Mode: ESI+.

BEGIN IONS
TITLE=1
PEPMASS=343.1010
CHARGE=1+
81.034 18 C5H5O+
98.984 6
99.045 5 C5H7O2+
101.024 5 C4H5O3+
137.060 7 C8H9O2+
140.047 5
155.070 6 C8H11O3+
163.075 17 C10H11O2+
181.049 100 C9H9O4+
311.126 5
END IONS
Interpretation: Tentatively COc1cc(C(=O)OCC2OC(O)C(O)C(O)C2O)cc(OC)c1O or a related isomer (C15H20O10, [M+H-H2O]+). (p = 0.70). Retention 465 s.
Candidates for C15H20O10 [M+H-H2O]+, with the chance of each: COc1cc(C(=O)OCC2OC(O)C(O)C(O)C2O)cc(OC)c1O 70% | none of these 30%

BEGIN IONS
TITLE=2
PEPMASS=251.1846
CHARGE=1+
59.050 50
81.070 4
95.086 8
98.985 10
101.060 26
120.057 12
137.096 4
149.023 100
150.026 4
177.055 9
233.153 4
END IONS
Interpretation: Fragments with one fitting formula: 95.086 C7H11+, 59.050 C3H7O+. Retention 469 s.

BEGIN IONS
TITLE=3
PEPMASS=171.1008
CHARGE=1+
69.070 82 C5H9+
71.050 17 C4H7O+
72.045 22
72.938 18
83.086 39 C6H11+ (C3H4O3 lost)
89.071 39
93.070 50 C7H9+ (C2H6O3 lost)
95.086 30 C7H11+ (C2H4O3 lost)
97.065 22 C6H9O+ (C3H6O2 lost)
107.086 57 C8H11+ (CH2O2 + H2O lost)
107.951 15
109.101 30 C8H13+ (CH2O3 lost)
111.080 49 C7H11O+ (C2H4O2 lost)
125.096 69 C8H13O+ (CH2O2 lost)
130.008 19
130.966 100
135.080 10 C9H11O+ (2 H2O lost)
135.116 38
148.977 27
153.091 36 C9H13O2+ (H2O lost)
153.127 32
171.100 21 C9H15O3+ (precursor)
END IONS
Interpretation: Ion C9H15O3+, likely [M+H]+ of C9H14O3; structure open. This scan alone may not settle the call. (p = 0.90). Retention 466 s.
Candidates for C9H14O3 [M+H]+, with the chance of each: 4-hydroxybut-2-enyl 2-methylbut-2-enoate, CC=C(C)C(=O)OCC=CCO 18% | Myrotheciumone A, CC1C2CC(=O)OC2CC1(C)O 4% | none of these 78%

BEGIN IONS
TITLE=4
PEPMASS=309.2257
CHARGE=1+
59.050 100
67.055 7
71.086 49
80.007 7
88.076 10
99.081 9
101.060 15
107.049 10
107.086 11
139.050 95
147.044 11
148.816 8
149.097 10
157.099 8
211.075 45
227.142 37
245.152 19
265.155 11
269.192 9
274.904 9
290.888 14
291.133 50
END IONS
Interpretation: The ion is C15H33O6+. This scan alone may not settle the call. Retention 469 s.

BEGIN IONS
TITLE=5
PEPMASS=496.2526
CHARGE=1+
107.049 100 C7H7O+
108.052 5
133.064 21 C9H9O+
147.080 11 C10H11O+
161.096 6 C11H13O+
187.111 28 C13H15O+
281.153 8
END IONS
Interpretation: Tentatively OCC1OC(OC(CCc2ccc(O)cc2)CC(O)CCc2ccc(O)cc2)C(O)C(O)C1O or a related isomer (C25H34O9, [M+NH4]+). (p = 0.52). Retention 467 s.
Candidates for C25H34O9 [M+NH4]+, with the chance of each: OCC1OC(OC(CCc2ccc(O)cc2)CC(O)CCc2ccc(O)cc2)C(O)C(O)C1O 52% | OCC1OC(OC(CCc2ccc(O)cc2)C(O)CCCc2ccc(O)cc2)C(O)C(O)C1O 6% | none of these 42%

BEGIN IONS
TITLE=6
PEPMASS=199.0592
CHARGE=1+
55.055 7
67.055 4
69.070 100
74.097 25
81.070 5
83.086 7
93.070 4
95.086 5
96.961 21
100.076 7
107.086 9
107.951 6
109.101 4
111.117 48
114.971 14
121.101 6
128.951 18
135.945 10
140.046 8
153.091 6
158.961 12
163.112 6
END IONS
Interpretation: Ion C9H11O5+, likely [M+H]+ of C9H10O5; structure open. Some main peaks are unassigned, so the spectrum may be mixed. Retention 463 s.

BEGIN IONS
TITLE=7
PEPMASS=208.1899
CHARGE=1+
59.050 29 C3H7O+
73.065 100 C4H9O+
74.069 12
84.960 20
107.086 4 C8H11+
120.081 10
123.081 4
125.986 4
133.101 9
149.060 8
151.112 9
173.133 4
END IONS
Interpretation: Tentative composition C10H26NO3+. (p = 0.68). Retention 463 s.

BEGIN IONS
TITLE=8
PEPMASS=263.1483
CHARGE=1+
55.055 11 C4H7+
67.055 12 C5H7+
69.034 5 C4H5O+
79.055 7 C6H7+
83.086 7 C6H11+
97.101 70 C7H13+
101.060 7 C5H9O2+
107.086 19 C8H11+
109.101 11 C8H13+
114.092 10
125.096 100 C8H13O+
135.080 8 C9H11O+
155.106 7 C9H15O2+
171.101 74 C9H15O3+ (C3H8O3 lost)
187.097 6 C9H15O4+ (C3H8O2 lost)
189.111 37 C9H17O4+ (C3H6O2 lost)
217.049 6
227.127 87 C12H19O4+ (2 H2O lost)
228.131 7
229.144 7
235.063 8
245.138 32 C12H21O5+ (H2O lost)
END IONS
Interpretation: Probably MG 9:1;O2, C12H22O6, as [M+H]+. (p = 0.75). Retention 468 s.

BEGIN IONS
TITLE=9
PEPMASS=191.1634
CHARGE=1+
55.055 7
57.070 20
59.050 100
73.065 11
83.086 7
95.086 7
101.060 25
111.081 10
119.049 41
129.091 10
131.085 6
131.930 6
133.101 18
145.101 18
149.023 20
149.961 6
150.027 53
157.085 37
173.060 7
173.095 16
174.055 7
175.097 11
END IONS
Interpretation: Tentative composition C10H23O3+. This scan alone may not settle the call. Some main peaks are unassigned, so the spectrum may be mixed. Retention 468 s.

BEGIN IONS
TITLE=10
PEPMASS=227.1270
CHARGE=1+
55.055 9 C4H7+
67.055 11 C5H7+
79.054 7 C6H7+
81.070 8 C6H9+
83.086 9 C6H11+
93.070 10 C7H9+
97.101 31 C7H13+
99.044 7 C5H7O2+
107.086 16 C8H11+
109.101 31 C8H13+
114.091 22
123.080 12 C8H11O+
125.096 51 C8H13O+
133.101 7 C10H13+ (C2H6O4 lost)
135.080 8 C9H11O+ (C3H8O3 lost)
149.132 8 C11H17+ (CH2O4 lost)
151.111 16 C10H15O+ (C2H4O3 lost)
163.940 25
171.101 26 C9H15O3+ (C3H4O lost)
189.112 14 C9H17O4+ (C3H2 lost)
209.153 8
227.127 100 C12H19O4+ (precursor)
END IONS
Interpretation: Ion C12H19O4+, likely [M+H]+ of C12H18O4; structure open. (p = 0.72). Retention 465 s.

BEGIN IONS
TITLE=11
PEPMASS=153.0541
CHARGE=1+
59.050 10
65.039 18 C5H5+ (C3H4O3 lost)
73.065 55
74.068 5
89.060 28
93.034 23 C6H5O+ (C2H4O2 lost)
93.070 11
95.049 4 C6H7O+ (C2H2O2 lost)
97.065 5 C6H9O+ (C2O2 lost)
107.086 11
109.101 6
110.036 8
111.044 100 C6H7O2+ (C2H2O lost)
111.080 6
111.969 6
112.047 4
117.091 9
125.060 79 C7H9O2+ (CO lost)
135.080 6
135.101 21
135.117 6
153.054 44 C8H9O3+ (precursor)
END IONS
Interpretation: Tentatively Vanillin, COc1cc(C=O)ccc1O or a related isomer (C8H8O3, [M+H]+). (p = 0.54). Retention 464 s.
Candidates for C8H8O3 [M+H]+, with the chance of each: Vanillin, COc1cc(C=O)ccc1O 35% | 5-methoxy-6-oxocyclohexa-1,3-diene-1-carbaldehyde, COC1C=CC=C(C=O)C1=O 7% | none of these 58%

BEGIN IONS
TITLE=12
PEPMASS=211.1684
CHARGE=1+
81.070 20 C6H9+
83.086 8 C6H11+
89.060 17
91.054 15 C7H7+
95.086 31 C7H11+
105.034 49
107.086 17 C8H11+
109.101 70 C8H13+
119.086 18
133.101 17 C10H13+ (C3H10O2 lost)
135.117 45 C10H15+ (C3H8O2 lost)
137.060 22
137.096 16 C9H13O+ (C4H10O lost)
147.116 15 C11H15+ (C2H8O2 lost)
149.059 100
151.075 9
151.111 9 C10H15O+ (C3H8O lost)
151.148 10 C11H19+ (C2H4O2 lost)
167.070 8
175.148 17 C13H19+ (2 H2O lost)
193.159 10 C13H21O+ (H2O lost)
195.123 20
END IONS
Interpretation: Ion C13H23O2+, likely [M+H]+ of C13H22O2; structure open. (p = 0.93). Retention 462 s.

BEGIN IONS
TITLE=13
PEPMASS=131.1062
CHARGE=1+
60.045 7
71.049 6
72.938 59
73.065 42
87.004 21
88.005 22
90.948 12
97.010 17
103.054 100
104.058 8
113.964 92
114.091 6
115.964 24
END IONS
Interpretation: Ion C7H15O2+, likely [M+H]+ of C7H14O2; structure open. Some main peaks are unassigned, so the spectrum may be mixed. Retention 464 s.

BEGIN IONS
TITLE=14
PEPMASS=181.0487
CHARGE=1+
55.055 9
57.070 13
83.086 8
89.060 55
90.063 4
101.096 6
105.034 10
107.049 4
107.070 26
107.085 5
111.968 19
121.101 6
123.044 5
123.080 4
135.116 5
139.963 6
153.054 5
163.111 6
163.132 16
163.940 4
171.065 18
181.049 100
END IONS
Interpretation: Tentative composition C9H9O4+. Retention 460 s.

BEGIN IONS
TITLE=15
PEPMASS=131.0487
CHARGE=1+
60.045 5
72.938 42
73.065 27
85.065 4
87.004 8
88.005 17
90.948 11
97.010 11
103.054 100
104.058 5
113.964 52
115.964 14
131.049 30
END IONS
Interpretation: The ion is C9H7O+. Some main peaks are unassigned, so the spectrum may be mixed. Retention 461 s.

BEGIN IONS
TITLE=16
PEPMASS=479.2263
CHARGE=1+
107.049 100 C7H7O+
108.052 4
133.065 21 C9H9O+
147.080 10 C10H11O+
161.096 4 C11H13O+
187.111 24 C13H15O+
END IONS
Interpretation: Tentatively OCC1OC(OC(CCc2ccc(O)cc2)CC(O)CCc2ccc(O)cc2)C(O)C(O)C1O or a related isomer (C25H34O9, [M+H]+). (p = 0.61). Retention 467 s.
Candidates for C25H34O9 [M+H]+, with the chance of each: OCC1OC(OC(CCc2ccc(O)cc2)CC(O)CCc2ccc(O)cc2)C(O)C(O)C1O 61% | OCC1OC(OC(CCCCc2ccc(O)c(O)c2)CCc2ccc(O)cc2)C(O)C(O)C1O 5% | none of these 34%

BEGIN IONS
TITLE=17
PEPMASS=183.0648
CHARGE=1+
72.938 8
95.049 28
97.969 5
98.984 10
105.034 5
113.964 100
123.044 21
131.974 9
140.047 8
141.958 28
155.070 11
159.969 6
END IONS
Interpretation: Ion C9H11O4+, likely [M+H]+ of C9H10O4; structure open. Some main peaks are unassigned, so the spectrum may be mixed. Retention 464 s.

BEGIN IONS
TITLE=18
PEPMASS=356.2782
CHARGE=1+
58.066 100
84.081 7
114.092 7
118.078 8
123.117 22 C9H15+
133.101 6 C10H13+
137.059 6 C8H9O2+
140.143 9
161.096 58 C11H13O+
176.119 20 C12H16O+•
177.091 28 C11H13O2+
205.888 6
213.128 6
239.144 6
249.185 59
257.152 10
267.137 7
275.128 20
285.148 21
286.120 10
321.134 8
356.278 65 C20H38NO4+ (precursor)
END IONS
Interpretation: Tentative composition C20H38NO4+. This scan alone may not settle the call. (p = 0.74). Retention 469 s.

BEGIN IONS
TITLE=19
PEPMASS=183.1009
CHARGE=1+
72.938 7
95.049 15 C6H7O+ (C4H8O2 lost)
98.984 11
105.034 5 C7H5O+ (C3H10O2 lost)
109.101 13 C8H13+ (C2H2O3 lost)
113.964 100
123.044 10 C7H7O2+ (C3H8O lost)
131.974 9
137.096 51 C9H13O+ (CH2O2 lost)
141.958 27
155.070 5 C8H11O3+ (C2H4 lost)
159.969 5
165.091 73 C10H13O2+ (H2O lost)
166.094 5
END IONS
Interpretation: Ion C10H15O3+, likely [M+H]+ of C10H14O3; structure open. (p = 0.95). Retention 468 s.

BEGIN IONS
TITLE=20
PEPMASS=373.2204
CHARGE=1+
73.047 6
81.070 8 C6H9+
93.070 6 C7H9+
95.086 22 C7H11+
107.086 6 C8H11+
109.101 76 C8H13+
119.086 31 C9H11+
121.101 6 C9H13+
123.080 6 C8H11O+
133.101 18 C10H13+
135.116 100 C10H15+
137.096 10 C9H13O+
148.813 6
151.148 7 C11H19+
161.096 5 C11H13O+
175.148 52 C13H19+
193.158 65 C13H21O+
211.168 7 C13H23O2+
END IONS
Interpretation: Ion C19H33O7+, likely [M+H]+ of C19H32O7; structure open. (p = 0.95). Retention 462 s.
Candidates for C19H32O7 [M+H]+, with the chance of each: CC1=CC(=O)CC(C)(C)C1CCC(C)OC1OC(CO)C(O)C(O)C1O 12% | none of these 88%

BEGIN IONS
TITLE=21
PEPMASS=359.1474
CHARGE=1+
91.055 20 C7H7+
105.034 5 C7H5O+
109.065 6 C7H9O+
113.933 5
119.049 8 C8H7O+
131.049 19 C9H7O+
133.065 8 C9H9O+
137.059 100 C8H9O2+
147.044 16 C9H7O2+
149.024 5 C8H5O3+
149.059 5 C9H9O2+
151.075 8 C9H11O2+
161.060 14 C10H9O2+
162.067 15 C10H10O2+•
163.075 17 C10H11O2+
175.076 23 C11H11O2+
187.076 17 C12H11O2+
193.084 6
205.086 14 C12H13O3+
251.106 7 C17H15O2+
256.226 6
291.098 6
END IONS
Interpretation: [M+H-H2O]+ of C20H24O7; best candidate, uncertain: COc1cc(C(O)C(CO)Oc2ccc(C=CCO)cc2OC)ccc1O. (p = 0.57). Retention 464 s.
Candidates for C20H24O7 [M+H-H2O]+, with the chance of each: COc1cc(C(O)C(CO)Oc2ccc(C=CCO)cc2OC)ccc1O 57% | none of these 43%

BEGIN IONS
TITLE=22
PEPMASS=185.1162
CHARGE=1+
69.045 38
75.026 36
79.055 20 C6H7+
81.070 35 C6H9+
84.960 31
93.070 43 C7H9+ (C3H8O3 lost)
95.086 20 C7H11+ (C3H6O3 lost)
97.065 20 C6H9O+ (C4H8O2 lost)
99.969 63
107.085 66 C8H11+ (C2H6O3 lost)
109.065 24 C7H9O+ (C3H8O2 lost)
109.101 21 C8H13+ (C2H4O3 lost)
115.964 23
117.980 84
121.101 100 C9H13+ (CH2O2 + H2O lost)
125.096 36 C8H13O+ (C2H4O2 lost)
139.111 26 C9H15O+ (CH2O2 lost)
143.063 62
149.096 25 C10H13O+ (2 H2O lost)
149.132 23
167.108 62
185.114 40
END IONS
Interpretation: Ion C10H17O3+, likely [M+H]+ of C10H16O3; structure open. This scan alone may not settle the call. (p = 0.76). Retention 460 s.

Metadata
Listed for the study as a whole: Bacteria, Fungi
Mass spectrometer: Q Exactive Plus
Study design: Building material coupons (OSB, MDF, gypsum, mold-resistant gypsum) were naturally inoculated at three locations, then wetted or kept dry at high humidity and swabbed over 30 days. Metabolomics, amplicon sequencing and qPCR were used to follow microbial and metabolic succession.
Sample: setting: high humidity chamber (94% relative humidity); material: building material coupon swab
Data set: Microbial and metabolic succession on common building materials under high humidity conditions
Tags: metabolomics, built environment
